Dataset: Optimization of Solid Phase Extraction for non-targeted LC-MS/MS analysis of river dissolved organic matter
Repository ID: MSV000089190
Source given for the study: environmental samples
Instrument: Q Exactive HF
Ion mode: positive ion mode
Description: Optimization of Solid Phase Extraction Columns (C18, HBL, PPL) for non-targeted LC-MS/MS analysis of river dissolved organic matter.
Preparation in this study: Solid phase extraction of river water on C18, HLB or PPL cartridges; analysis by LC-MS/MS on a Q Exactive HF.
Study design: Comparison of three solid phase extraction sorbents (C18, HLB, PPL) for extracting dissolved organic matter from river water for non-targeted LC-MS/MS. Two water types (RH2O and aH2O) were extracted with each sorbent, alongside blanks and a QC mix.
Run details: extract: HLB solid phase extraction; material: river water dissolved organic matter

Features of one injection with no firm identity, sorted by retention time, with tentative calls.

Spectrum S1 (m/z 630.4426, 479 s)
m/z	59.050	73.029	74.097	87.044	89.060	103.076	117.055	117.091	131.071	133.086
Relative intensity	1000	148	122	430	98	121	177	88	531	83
annotation	C3H7O+	C3H5O2+	-	C4H7O2+	C4H9O2+	C5H11O2+	C5H9O3+	C6H13O2+	C6H11O3+	C6H13O3+
Result: Tentative composition C30H64NO12+. This scan alone may not settle the call. (p = 0.72)

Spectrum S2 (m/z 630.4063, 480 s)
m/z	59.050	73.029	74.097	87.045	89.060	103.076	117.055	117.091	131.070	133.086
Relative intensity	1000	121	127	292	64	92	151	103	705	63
annotation	C3H7O+	C3H5O2+	-	C4H7O2+	C4H9O2+	C5H11O2+	C5H9O3+	C6H13O2+	C6H11O3+	C6H13O3+
Result: Likely formula C29H56O13 ([M+NH4]+, ion C29H60NO13+). (p = 0.84)

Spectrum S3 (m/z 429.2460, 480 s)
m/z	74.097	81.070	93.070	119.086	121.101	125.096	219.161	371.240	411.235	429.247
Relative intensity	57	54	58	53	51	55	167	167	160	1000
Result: Mass differences fit H2O to 411.235. By mass alone: 125.096 C8H13O+, 121.101 C9H13+, 119.086 C9H11+, 93.070 C7H9+, 81.070 C6H9+, 74.097 C4H12N+.

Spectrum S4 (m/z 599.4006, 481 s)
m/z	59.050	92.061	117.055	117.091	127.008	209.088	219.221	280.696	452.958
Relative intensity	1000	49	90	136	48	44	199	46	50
annotation	C3H7O+	-	C5H9O3+	C6H13O2+	-	-	-	-	-
Result: Tentative composition C29H59O12+. This ion alone may not settle the call. (p = 0.80)

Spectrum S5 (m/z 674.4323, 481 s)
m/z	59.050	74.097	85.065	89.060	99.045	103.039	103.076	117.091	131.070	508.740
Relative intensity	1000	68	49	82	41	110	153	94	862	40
annotation	C3H7O+	-	C5H9O+	C4H9O2+	C5H7O2+	C4H7O3+	C5H11O2+	C6H13O2+	C6H11O3+	-
Result: Likely formula C31H60O14 ([M+NH4]+, ion C31H64NO14+). (p = 0.89).
Possible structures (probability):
  0.09 CC(C)(C)OC(=O)CCOCCOCCOCCOCCOCCOCCOCCOCCOCCOCC(=O)OC(C)(C)C as [M+NH4]+
  0.04 COCCOCCOCCOCCOCCOCCOCCOCCOCCOCCOCCOCCN(C)C(=O)OC(C)(C)C as [M+H]+
  0.87 something else

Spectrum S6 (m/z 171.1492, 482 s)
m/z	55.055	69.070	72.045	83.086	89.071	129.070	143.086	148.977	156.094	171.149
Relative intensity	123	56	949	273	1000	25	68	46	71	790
annotation	C4H7+	C5H9+	C3H6NO+ (loss of C6H13N)	C6H11+ (loss of C3H8N2O)	C3H9N2O+ (loss of C6H10)	-	-	-	-	C9H19N2O+ precursor
Result: Likely formula C9H18N2O ([M+H]+, ion C9H19N2O+). (p = 0.90).
Possible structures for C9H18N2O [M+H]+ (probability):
  0.24 3-Cyclohexyl-1,1-dimethylurea, CN(C)C(=O)NC1CCCCC1
  0.76 something else

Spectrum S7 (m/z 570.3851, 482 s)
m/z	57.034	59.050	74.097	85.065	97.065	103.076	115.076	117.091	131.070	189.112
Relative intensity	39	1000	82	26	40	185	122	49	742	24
annotation	-	C3H7O+	-	-	-	C5H11O2+	C6H11O2+	C6H13O2+	C6H11O3+	-
Result: Tentative composition C27H56NO11+. (p = 0.76)

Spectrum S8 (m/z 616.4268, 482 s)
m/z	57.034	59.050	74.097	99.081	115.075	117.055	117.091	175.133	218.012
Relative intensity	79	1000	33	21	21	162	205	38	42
annotation	C3H5O+	C3H7O+	-	-	-	C5H9O3+	C6H13O2+	-	-
Result: Likely formula C29H58O12 ([M+NH4]+, ion C29H62NO12+). (p = 0.80).
Possible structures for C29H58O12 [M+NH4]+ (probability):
  0.14 CC(O)COC(C)COC(C)COC(C)COC(C)COC(C)COC(C)COC(C)COC(C)COCC(=O)O (in silico)
  0.04 CC(CO)OCC(C)OCC(C)OCC(C)OCC(C)OCC(C)OCC(C)OCC(C)OCC(C)OCC(=O)O (in silico)
  0.82 something else

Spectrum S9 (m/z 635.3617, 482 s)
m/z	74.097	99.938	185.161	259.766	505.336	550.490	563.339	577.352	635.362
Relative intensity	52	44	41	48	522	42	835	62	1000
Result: Tentative composition C29H56NaO13+.

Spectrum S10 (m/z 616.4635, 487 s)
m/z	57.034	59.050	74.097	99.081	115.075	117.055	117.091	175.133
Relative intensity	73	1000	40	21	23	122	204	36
annotation	C3H5O+	C3H7O+	-	-	-	C5H9O3+	C6H13O2+	-
Result: [M+NH4]+ of C30H62O11, probably PPG (10), CC(O)COC(C)COC(C)COC(C)COC(C)COC(C)COC(C)COC(C)COC(C)COC(C)CO. Likely class: Organooxygen compounds. (p = 0.80).
Possible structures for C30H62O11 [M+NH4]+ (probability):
  0.80 PPG (10), CC(O)COC(C)COC(C)COC(C)COC(C)COC(C)COC(C)COC(C)COC(C)COC(C)CO
  0.06 CC(O)COC(C)COC(C)COC(C)COC(C)COCC(C)OCC(C)OCC(C)OCC(C)OCC(C)O
  0.14 something else

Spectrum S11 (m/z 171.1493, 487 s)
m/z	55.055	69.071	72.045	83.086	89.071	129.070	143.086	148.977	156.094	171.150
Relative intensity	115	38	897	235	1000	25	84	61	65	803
annotation	C4H7+	-	C3H6NO+ (loss of C6H13N)	C6H11+ (loss of C3H8N2O)	C3H9N2O+ (loss of C6H10)	-	-	-	-	C9H19N2O+ precursor
Result: Likely formula C9H18N2O ([M+H]+, ion C9H19N2O+). (p = 0.90).
Possible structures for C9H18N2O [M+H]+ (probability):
  0.24 3-Cyclohexyl-1,1-dimethylurea, CN(C)C(=O)NC1CCCCC1
  0.76 something else

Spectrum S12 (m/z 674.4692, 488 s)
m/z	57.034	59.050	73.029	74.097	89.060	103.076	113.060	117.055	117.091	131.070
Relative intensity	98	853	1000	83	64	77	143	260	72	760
annotation	C3H5O+	C3H7O+	C3H5O2+	-	C4H9O2+	C5H11O2+	C6H9O2+	C5H9O3+	C6H13O2+	C6H11O3+
Result: Likely formula C32H64O13 ([M+NH4]+, ion C32H68NO13+). (p = 0.76)

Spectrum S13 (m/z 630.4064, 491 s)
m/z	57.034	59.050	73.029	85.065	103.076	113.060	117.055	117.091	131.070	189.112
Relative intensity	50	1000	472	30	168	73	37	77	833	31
annotation	C3H5O+	C3H7O+	C3H5O2+	-	C5H11O2+	C6H9O2+	-	C6H13O2+	C6H11O3+	-
Result: Likely formula C29H56O13 ([M+NH4]+, ion C29H60NO13+). (p = 0.86)

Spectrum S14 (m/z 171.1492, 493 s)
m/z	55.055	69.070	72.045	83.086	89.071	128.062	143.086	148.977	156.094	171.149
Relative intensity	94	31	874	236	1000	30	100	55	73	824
annotation	C4H7+	-	C3H6NO+ (loss of C6H13N)	C6H11+ (loss of C3H8N2O)	C3H9N2O+ (loss of C6H10)	-	-	-	-	C9H19N2O+ precursor
Result: Likely formula C9H18N2O ([M+H]+, ion C9H19N2O+). (p = 0.89).
Possible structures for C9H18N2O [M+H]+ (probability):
  0.24 3-Cyclohexyl-1,1-dimethylurea, CN(C)C(=O)NC1CCCCC1
  0.76 something else

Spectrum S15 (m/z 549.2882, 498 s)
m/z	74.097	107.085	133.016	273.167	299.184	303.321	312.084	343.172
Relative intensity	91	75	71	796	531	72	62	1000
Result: By mass alone: 107.085 C8H11+, 74.097 C4H12N+.

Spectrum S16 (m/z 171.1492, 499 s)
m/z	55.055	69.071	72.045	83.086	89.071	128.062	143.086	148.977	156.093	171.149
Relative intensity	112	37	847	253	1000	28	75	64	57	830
annotation	C4H7+	-	C3H6NO+ (loss of C6H13N)	C6H11+ (loss of C3H8N2O)	C3H9N2O+ (loss of C6H10)	-	-	-	-	C9H19N2O+ precursor
Result: Likely formula C9H18N2O ([M+H]+, ion C9H19N2O+). (p = 0.90).
Possible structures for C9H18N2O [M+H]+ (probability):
  0.24 3-Cyclohexyl-1,1-dimethylurea, CN(C)C(=O)NC1CCCCC1
  0.76 something else

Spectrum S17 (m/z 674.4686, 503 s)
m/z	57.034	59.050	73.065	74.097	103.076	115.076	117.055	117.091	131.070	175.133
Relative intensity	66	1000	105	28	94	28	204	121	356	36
annotation	C3H5O+	C3H7O+	C4H9O+	-	C5H11O2+	-	C5H9O3+	C6H13O2+	C6H11O3+	-
Result: Tentative composition C32H68NO13+. (p = 0.67).
Possible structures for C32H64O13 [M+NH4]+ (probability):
  0.13 CC(O)COC(C)COC(C)COC(C)COC(C)COC(C)COC(C)COC(C)COC(C)COC(C)COCC(=O)O (in silico)
  0.87 something else

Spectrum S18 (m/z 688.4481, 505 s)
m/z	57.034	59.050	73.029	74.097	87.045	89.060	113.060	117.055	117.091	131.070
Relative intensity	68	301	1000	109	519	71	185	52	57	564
annotation	C3H5O+	C3H7O+	C3H5O2+	-	C4H7O2+	C4H9O2+	C6H9O2+	C5H9O3+	C6H13O2+	C6H11O3+
Result: Tentative composition C32H66NO14+. (p = 0.64).
Possible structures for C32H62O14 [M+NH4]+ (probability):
  0.16 CC(C)(C)OC(=O)CCOCCOCCOCCOCCOCCOCCOCCOCCOCCOCCC(=O)OC(C)(C)C
  0.84 something else

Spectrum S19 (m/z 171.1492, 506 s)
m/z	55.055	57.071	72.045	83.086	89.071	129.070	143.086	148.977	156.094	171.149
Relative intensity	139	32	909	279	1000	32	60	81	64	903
annotation	C4H7+	-	C3H6NO+ (loss of C6H13N)	C6H11+ (loss of C3H8N2O)	C3H9N2O+ (loss of C6H10)	-	-	-	-	C9H19N2O+ precursor
Result: Likely formula C9H18N2O ([M+H]+, ion C9H19N2O+). (p = 0.90).
Possible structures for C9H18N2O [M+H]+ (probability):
  0.24 3-Cyclohexyl-1,1-dimethylurea, CN(C)C(=O)NC1CCCCC1
  0.76 something else

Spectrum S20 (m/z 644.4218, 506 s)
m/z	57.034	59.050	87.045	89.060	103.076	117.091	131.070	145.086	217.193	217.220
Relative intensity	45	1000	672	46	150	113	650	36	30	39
annotation	C3H5O+	C3H7O+	C4H7O2+	C4H9O2+	C5H11O2+	C6H13O2+	C6H11O3+	-	-	-
Result: Likely formula C30H58O13 ([M+NH4]+, ion C30H62NO13+). (p = 0.87)

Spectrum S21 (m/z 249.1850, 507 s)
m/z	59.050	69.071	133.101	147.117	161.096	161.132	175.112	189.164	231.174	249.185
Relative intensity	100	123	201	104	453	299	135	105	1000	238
annotation	C3H7O+	C5H9+	C10H13+	C11H15+	C11H13O+ (loss of C5H12O)	C12H17+ (loss of C4H8O2)	C12H15O+ (loss of C4H10O)	C14H21+ (loss of C2H4O2)	C16H23O+ (loss of H2O)	C16H25O2+ precursor
Result: Likely formula C16H24O2 ([M+H]+, ion C16H25O2+). (p = 0.82)

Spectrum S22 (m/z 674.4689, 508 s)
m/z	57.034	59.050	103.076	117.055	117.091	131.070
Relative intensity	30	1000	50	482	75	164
annotation	-	C3H7O+	C5H11O2+	C5H9O3+	C6H13O2+	C6H11O3+
Result: Tentative composition C32H68NO13+. (p = 0.67).
Possible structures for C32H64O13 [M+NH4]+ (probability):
  0.13 CC(O)COC(C)COC(C)COC(C)COC(C)COC(C)COC(C)COC(C)COC(C)COC(C)COCC(=O)O (in silico)
  0.87 something else

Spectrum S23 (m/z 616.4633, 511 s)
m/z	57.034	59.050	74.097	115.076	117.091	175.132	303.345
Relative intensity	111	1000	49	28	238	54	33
annotation	C3H5O+	C3H7O+	-	-	C6H13O2+	C9H19O3+	-
Result: [M+NH4]+ of C30H62O11, probably PPG (10), CC(O)COC(C)COC(C)COC(C)COC(C)COC(C)COC(C)COC(C)COC(C)COC(C)CO. Likely class: Organooxygen compounds. (p = 0.81).
Possible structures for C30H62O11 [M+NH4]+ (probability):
  0.81 PPG (10), CC(O)COC(C)COC(C)COC(C)COC(C)COC(C)COC(C)COC(C)COC(C)COC(C)CO
  0.06 CC(O)COC(C)COC(C)COC(C)COC(C)COCC(C)OCC(C)OCC(C)OCC(C)OCC(C)O
  0.13 something else

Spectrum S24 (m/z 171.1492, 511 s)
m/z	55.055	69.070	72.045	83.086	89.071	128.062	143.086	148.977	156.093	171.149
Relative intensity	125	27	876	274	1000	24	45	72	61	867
annotation	C4H7+	-	C3H6NO+ (loss of C6H13N)	C6H11+ (loss of C3H8N2O)	C3H9N2O+ (loss of C6H10)	-	-	-	-	C9H19N2O+ precursor
Result: Likely formula C9H18N2O ([M+H]+, ion C9H19N2O+). (p = 0.90).
Possible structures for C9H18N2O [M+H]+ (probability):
  0.24 3-Cyclohexyl-1,1-dimethylurea, CN(C)C(=O)NC1CCCCC1
  0.76 something else

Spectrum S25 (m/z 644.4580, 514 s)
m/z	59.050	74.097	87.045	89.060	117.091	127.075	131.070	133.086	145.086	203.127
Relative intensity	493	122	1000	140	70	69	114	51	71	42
annotation	C3H7O+	-	C4H7O2+	C4H9O2+	C6H13O2+	C7H11O2+	C6H11O3+	C6H13O3+	C7H13O3+	-
Result: Tentative composition C31H66NO12+. (p = 0.66)

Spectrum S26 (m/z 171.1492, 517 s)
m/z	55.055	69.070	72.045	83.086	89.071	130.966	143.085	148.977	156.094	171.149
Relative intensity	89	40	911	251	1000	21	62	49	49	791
annotation	C4H7+	-	C3H6NO+ (loss of C6H13N)	C6H11+ (loss of C3H8N2O)	C3H9N2O+ (loss of C6H10)	-	-	-	-	C9H19N2O+ precursor
Result: Likely formula C9H18N2O ([M+H]+, ion C9H19N2O+). (p = 0.90).
Possible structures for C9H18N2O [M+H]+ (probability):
  0.24 3-Cyclohexyl-1,1-dimethylurea, CN(C)C(=O)NC1CCCCC1
  0.76 something else

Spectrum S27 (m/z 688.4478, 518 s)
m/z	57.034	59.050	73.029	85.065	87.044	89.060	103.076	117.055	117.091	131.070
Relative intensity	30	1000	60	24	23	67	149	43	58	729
annotation	-	C3H7O+	C3H5O2+	-	-	C4H9O2+	C5H11O2+	C5H9O3+	C6H13O2+	C6H11O3+
Result: Likely formula C32H62O14 ([M+NH4]+, ion C32H66NO14+). Likely class: Carboxylic acids and derivatives. (p = 0.89)

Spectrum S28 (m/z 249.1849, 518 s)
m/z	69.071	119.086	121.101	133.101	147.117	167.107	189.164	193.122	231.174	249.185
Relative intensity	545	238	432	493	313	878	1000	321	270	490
annotation	C5H9+	C9H11+	C9H13+	C10H13+	C11H15+	C10H15O2+ (loss of C6H10)	C14H21+ (loss of C2H4O2)	C12H17O2+ (loss of C4H8)	C16H23O+ (loss of H2O)	C16H25O2+ precursor
Result: Likely formula C16H24O2 ([M+H]+, ion C16H25O2+). (p = 0.87)

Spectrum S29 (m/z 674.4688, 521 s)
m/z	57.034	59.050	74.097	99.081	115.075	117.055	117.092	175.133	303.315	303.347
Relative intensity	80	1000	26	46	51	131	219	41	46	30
annotation	C3H5O+	C3H7O+	-	C6H11O+	C6H11O2+	C5H9O3+	C6H13O2+	C9H19O3+	-	-
Result: Tentative composition C32H68NO13+. (p = 0.67).
Possible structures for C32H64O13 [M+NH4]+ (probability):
  0.13 CC(O)COC(C)COC(C)COC(C)COC(C)COC(C)COC(C)COC(C)COC(C)COC(C)COCC(=O)O (in silico)
  0.87 something else

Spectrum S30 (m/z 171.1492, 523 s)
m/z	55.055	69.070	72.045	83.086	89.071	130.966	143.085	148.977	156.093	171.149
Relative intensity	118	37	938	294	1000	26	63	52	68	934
annotation	C4H7+	-	C3H6NO+ (loss of C6H13N)	C6H11+ (loss of C3H8N2O)	C3H9N2O+ (loss of C6H10)	-	-	-	-	C9H19N2O+ precursor
Result: Likely formula C9H18N2O ([M+H]+, ion C9H19N2O+). (p = 0.89).
Possible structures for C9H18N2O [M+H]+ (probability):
  0.24 3-Cyclohexyl-1,1-dimethylurea, CN(C)C(=O)NC1CCCCC1
  0.76 something else

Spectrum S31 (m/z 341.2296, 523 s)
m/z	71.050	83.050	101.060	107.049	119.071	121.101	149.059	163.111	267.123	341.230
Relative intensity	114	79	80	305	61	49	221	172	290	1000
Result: By mass alone: 121.101 C9H13+, 119.071 C5H11O3+, 107.049 C7H7O+, 101.060 C5H9O2+, 83.050 C5H7O+, 71.050 C4H7O+.

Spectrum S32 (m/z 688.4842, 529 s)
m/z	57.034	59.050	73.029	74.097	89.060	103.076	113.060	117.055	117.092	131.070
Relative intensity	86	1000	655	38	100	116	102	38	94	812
annotation	C3H5O+	C3H7O+	C3H5O2+	-	C4H9O2+	C5H11O2+	C6H9O2+	-	C6H13O2+	C6H11O3+
Result: Tentatively CC(O)COC(C)COC(C)COC(C)COC(C)COC(C)COC(C)COC(C)COC(C)COC(C)COCCC(=O)O (C33H66O13, [M+NH4]+). (p = 0.67).
Possible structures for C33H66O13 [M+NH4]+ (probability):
  0.67 CC(O)COC(C)COC(C)COC(C)COC(C)COC(C)COC(C)COC(C)COC(C)COC(C)COCCC(=O)O
  0.33 something else

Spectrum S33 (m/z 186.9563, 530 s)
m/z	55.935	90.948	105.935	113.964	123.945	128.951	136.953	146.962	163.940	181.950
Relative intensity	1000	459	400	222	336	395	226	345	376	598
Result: Likely inorganic or metal-containing ion. (p = 0.80)

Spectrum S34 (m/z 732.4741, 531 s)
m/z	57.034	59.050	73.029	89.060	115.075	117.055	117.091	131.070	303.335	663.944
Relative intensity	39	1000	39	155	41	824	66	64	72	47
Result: By mass alone: 131.070 C6H11O3+, 117.091 C6H13O2+, 117.055 C5H9O3+, 89.060 C4H9O2+. Commonly read as 89.060 (polyethylene glycol unit), though other structures fit.
